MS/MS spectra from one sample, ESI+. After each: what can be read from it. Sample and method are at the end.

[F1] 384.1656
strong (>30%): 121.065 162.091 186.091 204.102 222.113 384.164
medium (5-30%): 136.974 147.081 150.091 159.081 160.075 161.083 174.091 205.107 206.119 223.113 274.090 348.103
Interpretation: Best ion formula, uncertain: C18H26NO8+. tR 1.6 min.
Peaks: 384.164 = C18H26NO8+ (precursor); 274.090 = C11H16NO7+; 222.113 = C12H16NO3+; 204.102 = C12H14NO2+; 186.091 = C12H12NO+; 174.091 = C11H12NO+; 162.091 = C10H12NO+; 161.083 = C10H11NO+•; 160.075 = C10H10NO+; 159.081 = C11H11O+; 150.091 = C9H12NO+; 147.081 = C10H11O+; 121.065 = C8H9O+

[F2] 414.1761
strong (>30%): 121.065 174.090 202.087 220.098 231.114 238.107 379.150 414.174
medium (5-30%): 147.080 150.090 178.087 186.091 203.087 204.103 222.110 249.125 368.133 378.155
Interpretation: Neutral losses: 2 H2O to 378.155, C2H6O to 368.133. Formula: undetermined. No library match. tR 2.6 min.

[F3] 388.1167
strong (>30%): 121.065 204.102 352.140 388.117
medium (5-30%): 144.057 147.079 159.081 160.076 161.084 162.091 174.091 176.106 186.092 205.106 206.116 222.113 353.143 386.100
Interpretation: [M+H]+ of C17H22ClNO7; a weak lead is Dragocin B, COc1ccc(C2OCC3(Cl)OC(OC4C(O)CNC24)C(O)C3O)cc1 or something close to it. tR 2.6 min.
Peaks: 388.117 = C17H23ClNO7+ (precursor); 352.140 = C17H22NO7+; 222.113 = C12H16NO3+; 206.116 = C12H16NO2+; 204.102 = C12H14NO2+; 186.092 = C12H12NO+; 176.106 = C11H14NO+; 174.091 = C11H12NO+; 162.091 = C10H12NO+; 161.084 = C10H11NO+•; 160.076 = C10H10NO+; 159.081 = C11H11O+; 144.057 = C7H11ClN+; 121.065 = C8H9O+
Candidates for C17H22ClNO7 [M+H]+, with the chance of each: Dragocin B, COc1ccc(C2OCC3(Cl)OC(OC4C(O)CNC24)C(O)C3O)cc1: 0.37; none of these: 0.63

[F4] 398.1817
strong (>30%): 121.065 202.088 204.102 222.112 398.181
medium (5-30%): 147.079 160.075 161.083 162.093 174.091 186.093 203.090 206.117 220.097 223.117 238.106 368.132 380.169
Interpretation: Neutral losses: H2O to 380.169. Small ions: 121.065 C8H9O+. Formula: undetermined. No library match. tR 2.6 min.

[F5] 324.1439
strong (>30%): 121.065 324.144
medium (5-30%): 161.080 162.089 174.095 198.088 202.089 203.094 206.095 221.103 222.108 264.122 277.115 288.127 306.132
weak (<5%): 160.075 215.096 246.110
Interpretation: Best ion formula, uncertain: C16H22NO6+. A better scan would help confirm this. tR 2.6 min.
Peaks: 324.144 = C16H22NO6+ (precursor); 306.132 = C16H20NO5+; 264.122 = C14H18NO4+; 221.103 = C9H17O6+; 206.095 = C12H14O3+•; 203.094 = C12H13NO2+•; 198.088 = C10H14O4+•; 160.075 = C10H10NO+; 121.065 = C8H9O+

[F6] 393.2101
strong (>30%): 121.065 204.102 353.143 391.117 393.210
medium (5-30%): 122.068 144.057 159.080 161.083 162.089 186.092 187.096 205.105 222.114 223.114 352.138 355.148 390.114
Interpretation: The ion is C16H34NaO9+. Another ion of the same compound would help confirm this. Much of the strong signal is not assigned to this ion. tR 2.6 min.

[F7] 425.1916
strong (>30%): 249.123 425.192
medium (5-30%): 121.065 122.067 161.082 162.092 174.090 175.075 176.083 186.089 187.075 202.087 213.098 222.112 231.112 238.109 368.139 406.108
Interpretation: Neutral losses: C8H13NO5 to 222.112. Formula candidates: C20H29N2O8+ (score 0.15, explains 85%). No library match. tR 2.7 min.

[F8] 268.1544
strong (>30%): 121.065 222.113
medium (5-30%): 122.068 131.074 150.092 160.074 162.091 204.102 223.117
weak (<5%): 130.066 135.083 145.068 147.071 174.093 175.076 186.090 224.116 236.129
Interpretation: Ion C14H22NO4+, likely [M+H]+ of C14H21NO4; structure open. tR 2.7 min.
Peaks: 236.129 = C13H18NO3+; 222.113 = C12H16NO3+; 204.102 = C12H14NO2+; 186.090 = C12H12NO+; 162.091 = C10H12NO+; 150.092 = C9H12NO+; 121.065 = C8H9O+

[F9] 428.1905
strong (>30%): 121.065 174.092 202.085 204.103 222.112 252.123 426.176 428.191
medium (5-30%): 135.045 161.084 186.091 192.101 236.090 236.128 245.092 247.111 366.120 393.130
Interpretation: Formula candidates: C20H30NO9+ (score 0.84, explains 87%). The first would be C20H29NO9 as [M+H]+. Under C20H30NO9+: assigned ions: 366.120 C17H20NO8+, 252.123 C13H18NO4+, 247.111 C18H15O+, 236.128 C13H18NO3+, 236.090 C12H14NO4+, 222.112 C12H16NO3+, 202.085 C12H12NO2+, 192.101 C11H14NO2+, 186.091 C12H12NO+, 174.092 C11H12NO+, 135.045 C8H7O2+, 121.065 C8H9O+. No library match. tR 2.7 min.

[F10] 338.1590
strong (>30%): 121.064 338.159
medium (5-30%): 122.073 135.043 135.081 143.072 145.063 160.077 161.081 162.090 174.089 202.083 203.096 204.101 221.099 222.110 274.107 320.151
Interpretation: Neutral losses: C8H13NO5 to 135.081. Small ions: 135.081 C9H11O+. Formula: undetermined. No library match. tR 2.7 min.

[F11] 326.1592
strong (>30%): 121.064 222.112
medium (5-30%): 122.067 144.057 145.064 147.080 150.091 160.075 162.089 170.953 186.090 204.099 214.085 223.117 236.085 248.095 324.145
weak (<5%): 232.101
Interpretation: Formula candidates: C16H24NO6+ (score 0.57, explains 72%). Under C16H24NO6+: assigned ions: 222.112 C12H16NO3+, 214.085 C13H12NO2+, 160.075 C10H10NO+, 150.091 C9H12NO+, 147.080 C10H11O+, 145.064 C10H9O+, 121.064 C8H9O+. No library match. tR 2.7 min.

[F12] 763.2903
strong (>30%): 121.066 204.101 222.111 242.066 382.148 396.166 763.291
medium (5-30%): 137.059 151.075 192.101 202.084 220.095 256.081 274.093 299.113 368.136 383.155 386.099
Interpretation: The ion at 382.148 would be the monomer if this is a proton-bound dimer. Small ions: 121.066 C8H9O+. Formula: undetermined. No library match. tR 2.8 min.

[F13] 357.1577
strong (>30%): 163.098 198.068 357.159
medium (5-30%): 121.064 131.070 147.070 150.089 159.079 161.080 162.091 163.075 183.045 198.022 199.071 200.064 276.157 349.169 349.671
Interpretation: Best ion formula, uncertain: C21H22N2NaO2+. Another ion of the same compound would help confirm this. tR 2.8 min.
Peaks: 357.159 = C21H22N2NaO2+ (precursor); 198.068 = C13H10O2+•; 163.098 = C10H13NO+•; 163.075 = C10H11O2+; 162.091 = C10H12NO+; 150.089 = C7H13NNaO+; 121.064 = C8H9O+

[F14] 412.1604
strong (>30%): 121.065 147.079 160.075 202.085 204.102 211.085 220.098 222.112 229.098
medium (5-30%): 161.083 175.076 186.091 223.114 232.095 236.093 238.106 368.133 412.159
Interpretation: Best ion formula, uncertain: C19H26NO9+. tR 2.8 min.
Peaks: 412.159 = C19H26NO9+ (precursor); 368.133 = C17H22NO8+; 238.106 = C12H16NO4+; 236.093 = C12H14NO4+; 222.112 = C12H16NO3+; 220.098 = C12H14NO3+; 211.085 = C10H13NO4+•; 204.102 = C12H14NO2+; 202.085 = C12H12NO2+; 186.091 = C12H12NO+; 175.076 = C11H11O2+; 161.083 = C10H11NO+•; 160.075 = C10H10NO+; 121.065 = C8H9O+

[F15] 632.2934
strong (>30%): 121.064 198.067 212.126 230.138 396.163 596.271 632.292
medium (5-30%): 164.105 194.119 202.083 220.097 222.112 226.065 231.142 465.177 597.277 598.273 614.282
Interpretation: Neutral losses: H2O to 614.282, 2 H2O to 596.271. Formula: undetermined. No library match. tR 2.8 min.

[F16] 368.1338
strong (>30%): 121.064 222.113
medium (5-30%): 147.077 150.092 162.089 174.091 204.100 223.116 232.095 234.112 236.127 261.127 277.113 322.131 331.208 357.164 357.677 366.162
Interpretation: Best ion formula, uncertain: C17H22NO8+. tR 2.8 min.
Peaks: 236.127 = C13H18NO3+; 234.112 = C13H16NO3+; 222.113 = C12H16NO3+; 204.100 = C12H14NO2+; 174.091 = C11H12NO+; 150.092 = C9H12NO+; 121.064 = C8H9O+

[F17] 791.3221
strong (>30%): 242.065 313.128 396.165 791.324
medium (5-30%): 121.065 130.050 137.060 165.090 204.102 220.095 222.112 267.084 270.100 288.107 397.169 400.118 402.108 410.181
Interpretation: The ion at 396.165 would be the monomer if this is a proton-bound dimer. Small ions: 130.050 C5H8NO3+. Formula: undetermined. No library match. tR 2.8 min.

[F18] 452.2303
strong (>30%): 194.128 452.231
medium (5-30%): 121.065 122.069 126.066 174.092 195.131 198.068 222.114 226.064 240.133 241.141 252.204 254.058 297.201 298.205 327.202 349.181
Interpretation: Best ion formula, uncertain: C23H35ClN3O4+. Another ion of the same compound would help confirm this. tR 2.8 min.
Peaks: 452.231 = C23H35ClN3O4+ (precursor); 349.181 = C20H28ClNO2+•; 298.205 = C16H29ClN3+; 254.058 = C12H13ClNO3+; 241.141 = C11H19N3O3+•; 240.133 = C11H18N3O3+; 198.068 = C10H13ClNO+; 194.128 = C10H16N3O+; 174.092 = C11H12NO+; 126.066 = C5H8N3O+; 121.065 = C8H9O+

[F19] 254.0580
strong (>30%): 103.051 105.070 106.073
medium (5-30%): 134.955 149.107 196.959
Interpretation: Best ion formula, uncertain: C13H13KNO2+. Another ion of the same compound would help confirm this. tR 2.9 min.

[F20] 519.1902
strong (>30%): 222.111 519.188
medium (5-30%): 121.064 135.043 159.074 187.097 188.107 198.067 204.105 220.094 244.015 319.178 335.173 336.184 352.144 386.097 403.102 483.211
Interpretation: Neutral losses: HCl to 483.211. Formula: undetermined. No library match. tR 2.9 min.

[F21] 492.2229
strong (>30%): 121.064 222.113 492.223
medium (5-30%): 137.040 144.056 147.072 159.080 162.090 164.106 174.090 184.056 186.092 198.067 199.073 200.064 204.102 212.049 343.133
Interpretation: Ion C23H36ClN3NaO5+, likely [M+Na]+ of C23H36ClN3O5; structure open. Another ion of the same compound would help confirm this. tR 2.9 min.
Peaks: 492.223 = C23H36ClN3NaO5+ (precursor); 343.133 = C20H22ClNO2+•; 222.113 = C12H16NO3+; 204.102 = C12H14NO2+; 200.064 = C5H11N3NaO4+; 186.092 = C12H12NO+; 174.090 = C11H12NO+; 164.106 = C10H14NO+; 162.090 = C10H12NO+; 159.080 = C11H11O+; 121.064 = C8H9O+

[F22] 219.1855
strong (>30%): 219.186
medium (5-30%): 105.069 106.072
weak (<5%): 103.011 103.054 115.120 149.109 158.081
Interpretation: Best ion formula, uncertain: C14H23N2+. The call may need more than this one scan. tR 2.9 min.
Peaks: 219.186 = C14H23N2+ (precursor); 105.069 = C8H9+; 103.054 = C8H7+

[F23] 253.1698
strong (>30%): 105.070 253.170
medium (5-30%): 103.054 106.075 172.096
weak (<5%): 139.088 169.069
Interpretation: Ion C17H21N2+, likely [M+H]+ of C17H20N2; structure open. tR 2.9 min.
Peaks: 253.170 = C17H21N2+ (precursor); 105.070 = C8H9+; 103.054 = C8H7+

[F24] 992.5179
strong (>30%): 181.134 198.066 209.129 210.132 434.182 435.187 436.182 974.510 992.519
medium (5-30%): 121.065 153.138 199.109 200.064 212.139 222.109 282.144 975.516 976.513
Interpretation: Neutral losses: H2O to 974.510. Small ions: 153.138 C9H17N2+, 121.065 C8H9O+. Formula: undetermined. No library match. tR 2.9 min.

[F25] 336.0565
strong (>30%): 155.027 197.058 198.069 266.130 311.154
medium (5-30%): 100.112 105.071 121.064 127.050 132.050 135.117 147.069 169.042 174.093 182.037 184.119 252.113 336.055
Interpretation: Small ions: 135.117 C10H15+, 105.071 C8H9+, 100.112 C6H14N+. Formula candidates: C15H15ClN3O2S+ (score 0.45, explains 67%). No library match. tR 3.0 min.

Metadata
Organism: Cyanobacteria
MS platform: maXis
Dataset: Cyanobacteria Plate 32 33 34
MassIVE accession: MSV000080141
